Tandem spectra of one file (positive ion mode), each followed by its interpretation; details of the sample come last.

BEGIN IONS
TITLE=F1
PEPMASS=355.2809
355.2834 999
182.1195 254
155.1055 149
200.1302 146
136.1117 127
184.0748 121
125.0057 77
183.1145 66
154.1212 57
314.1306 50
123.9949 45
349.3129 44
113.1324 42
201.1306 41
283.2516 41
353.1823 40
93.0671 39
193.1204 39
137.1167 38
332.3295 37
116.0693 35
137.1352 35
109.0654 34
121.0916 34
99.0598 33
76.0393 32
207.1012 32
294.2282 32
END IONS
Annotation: Low-mass fragments fit 136.1117 C9H14N+, 113.1324 C8H17+, 109.0654 C7H9O+, 76.0393 C2H6NO2+. Retention time: 556 s.

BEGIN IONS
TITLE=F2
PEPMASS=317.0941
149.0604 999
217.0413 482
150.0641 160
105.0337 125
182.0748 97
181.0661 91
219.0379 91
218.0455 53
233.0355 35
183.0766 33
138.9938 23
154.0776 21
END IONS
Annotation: Candidate ion formulas, none certain: C16H14FN2O4+, score 0.18. Retention time: 428 s.

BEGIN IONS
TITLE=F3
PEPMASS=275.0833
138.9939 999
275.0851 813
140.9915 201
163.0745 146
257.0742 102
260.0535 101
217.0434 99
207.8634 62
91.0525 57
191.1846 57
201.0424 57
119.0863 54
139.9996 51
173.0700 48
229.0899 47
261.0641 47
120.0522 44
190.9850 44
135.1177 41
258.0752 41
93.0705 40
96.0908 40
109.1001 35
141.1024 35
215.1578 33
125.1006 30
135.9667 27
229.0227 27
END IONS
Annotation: Low-mass fragments fit 119.0863 C9H11+. Candidate ion formulas, none certain: C15H16O3P+, score 0.77. Retention time: 398 s.

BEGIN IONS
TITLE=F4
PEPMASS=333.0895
233.0367 999 C13H10ClO2+
138.9951 773 C7H4ClO+
121.0289 370 C7H5O2+
333.0906 317 C18H18ClO4+ precursor
140.9921 179
235.0345 176
234.0405 95
139.9984 41
122.0317 21
END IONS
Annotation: Likely formula C18H17ClO4 ([M+H]+, ion C18H18ClO4+). (p = 0.86). Retention time: 484 s.
Possible structures for C18H17ClO4 [M+H]+ (probability): methyl 2-[4-(4-chlorobenzoyl)phenoxy]-2-methylpropanoate, COC(=O)C(C)(C)Oc1ccc(C(=O)c2ccc(Cl)cc2)cc1: 23%; 2-[4-(4-chlorobenzoyl)phenoxy]-2-methylbutanoic acid, CCC(C)(Oc1ccc(C(=O)c2ccc(Cl)cc2)cc1)C(=O)O: 10%; 3-[4-(4-chlorobenzoyl)phenoxy]-2,2-dimethylpropanoic acid, CC(C)(COc1ccc(C(=O)c2ccc(Cl)cc2)cc1)C(=O)O: 4%; ethyl 2-[4-(4-chlorobenzoyl)phenoxy]propanoate, CCOC(=O)C(C)Oc1ccc(C(=O)c2ccc(Cl)cc2)cc1: 3%; other: 60%

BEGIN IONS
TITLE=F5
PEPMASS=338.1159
217.0409 999 C13H10ClO+
219.0418 196 C9H12ClO4+
303.0759 183
182.0761 168
181.0648 164 C13H9O+
283.1921 120
218.0422 90
305.0710 58
111.1157 46
79.0538 43 C6H7+
85.0291 42 C4H5O2+
166.0937 40
304.1910 40
320.1923 40
107.0798 39
233.9424 39
219.0044 36
178.0856 35
239.0893 35
179.0239 33
177.0530 32
164.0171 31
165.1256 31
301.1514 31
175.1112 30
189.1245 30
165.0769 29
203.1061 29
END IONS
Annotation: Best ion formula, uncertain: C17H21ClNO4+. Class: Benzene and substituted derivatives. (p = 0.74). Retention time: 363 s.

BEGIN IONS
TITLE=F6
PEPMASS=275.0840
233.0365 999 C13H10ClO2+
138.9943 699 C7H4ClO+
275.0848 496 C16H16ClO2+ precursor
121.0294 312 C7H5O2+
234.0407 160
140.9914 111
235.0350 106
122.0327 54
139.9966 42
257.1386 21
END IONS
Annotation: Likely formula C16H15ClO2 ([M+H]+, ion C16H16ClO2+). This scan alone may not settle the call. (p = 0.91). Retention time: 505 s.
Possible structures for C16H15ClO2 [M+H]+ (probability): (4-chlorophenyl)-(4-propan-2-yloxyphenyl)methanone, CC(C)Oc1ccc(C(=O)c2ccc(Cl)cc2)cc1: 48%; (3-chlorophenyl)-(4-propan-2-yloxyphenyl)methanone, CC(C)Oc1ccc(C(=O)c2cccc(Cl)c2)cc1: 14%; (2-chlorophenyl)-(4-propan-2-yloxyphenyl)methanone, CC(C)Oc1ccc(C(=O)c2ccccc2Cl)cc1: 11%; other: 27%

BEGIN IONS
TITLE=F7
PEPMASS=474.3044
280.2643 999 C18H34NO+
298.2751 460 C18H36NO2+
238.2531 195 C16H32N+
281.2693 149
299.2828 131
123.1172 119 C9H15+
239.2553 65
282.2722 61
81.0711 36
268.2649 31
280.1978 28
343.1073 26
226.2510 23
95.0444 22
142.1596 22
149.1308 22
434.0066 21
171.1572 21
255.0093 21
156.1429 20
END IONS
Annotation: Best ion formula, uncertain: C24H44NO8+. (p = 0.67). Retention time: 369 s.

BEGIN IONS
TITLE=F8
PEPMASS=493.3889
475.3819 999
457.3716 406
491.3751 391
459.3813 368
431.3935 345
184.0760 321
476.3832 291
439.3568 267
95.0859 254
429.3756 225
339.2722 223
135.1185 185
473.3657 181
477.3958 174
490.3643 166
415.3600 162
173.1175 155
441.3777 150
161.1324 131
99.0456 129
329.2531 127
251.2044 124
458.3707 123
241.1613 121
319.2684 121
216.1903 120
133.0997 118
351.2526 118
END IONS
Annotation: Losses from the precursor: 3 H2O to 439.3568. Low-mass fragments fit 173.1175 C9H17O3+, 161.1324 C12H17+, 95.0859 C7H11+. Retention time: 631 s.

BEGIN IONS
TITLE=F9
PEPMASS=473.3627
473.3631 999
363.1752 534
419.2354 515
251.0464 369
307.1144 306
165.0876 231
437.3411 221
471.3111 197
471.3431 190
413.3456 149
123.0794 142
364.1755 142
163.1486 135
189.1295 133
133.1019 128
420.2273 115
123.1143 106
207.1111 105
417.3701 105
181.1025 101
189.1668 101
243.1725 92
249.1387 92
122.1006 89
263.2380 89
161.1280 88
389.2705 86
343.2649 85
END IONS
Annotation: Composition C30H49O4+; not identified further. Much of the strong signal is not assigned to this ion. Retention time: 604 s.

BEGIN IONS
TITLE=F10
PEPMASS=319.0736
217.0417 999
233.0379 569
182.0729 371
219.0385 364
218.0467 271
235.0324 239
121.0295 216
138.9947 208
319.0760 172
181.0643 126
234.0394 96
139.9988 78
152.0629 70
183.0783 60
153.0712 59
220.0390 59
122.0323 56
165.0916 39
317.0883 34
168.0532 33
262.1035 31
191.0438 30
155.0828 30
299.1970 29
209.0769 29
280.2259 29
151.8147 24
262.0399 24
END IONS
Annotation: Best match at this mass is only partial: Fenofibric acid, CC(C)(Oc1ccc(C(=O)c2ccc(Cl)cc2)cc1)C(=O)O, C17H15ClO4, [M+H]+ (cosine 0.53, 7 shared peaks). Retention time: 426 s.

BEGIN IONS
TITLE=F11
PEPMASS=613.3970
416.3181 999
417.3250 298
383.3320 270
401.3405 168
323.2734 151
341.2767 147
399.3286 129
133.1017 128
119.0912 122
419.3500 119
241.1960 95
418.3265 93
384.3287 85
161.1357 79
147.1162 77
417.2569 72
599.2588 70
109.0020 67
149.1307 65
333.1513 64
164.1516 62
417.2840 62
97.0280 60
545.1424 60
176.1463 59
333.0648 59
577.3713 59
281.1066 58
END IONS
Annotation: Composition C33H57O10+; not identified further. This scan alone may not settle the call. Retention time: 367 s.

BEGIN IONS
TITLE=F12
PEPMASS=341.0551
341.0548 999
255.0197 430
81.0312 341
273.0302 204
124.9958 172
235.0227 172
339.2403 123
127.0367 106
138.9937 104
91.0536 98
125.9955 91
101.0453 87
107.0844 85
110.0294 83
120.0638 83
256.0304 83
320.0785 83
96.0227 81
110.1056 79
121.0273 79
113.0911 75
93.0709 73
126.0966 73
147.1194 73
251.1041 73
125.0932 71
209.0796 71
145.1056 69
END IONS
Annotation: [M+Na]+ of C17H15ClO4; best candidate, uncertain: Fenofibric acid, CC(C)(Oc1ccc(C(=O)c2ccc(Cl)cc2)cc1)C(=O)O. Retention time: 409 s.

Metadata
Species: Homo sapiens
MS platform: maXis 4G
Preparation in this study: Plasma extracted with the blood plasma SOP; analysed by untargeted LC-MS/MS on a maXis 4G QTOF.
Material: blood plasma
Clinical group: healthy
Project: Nobel twin study blood plasma
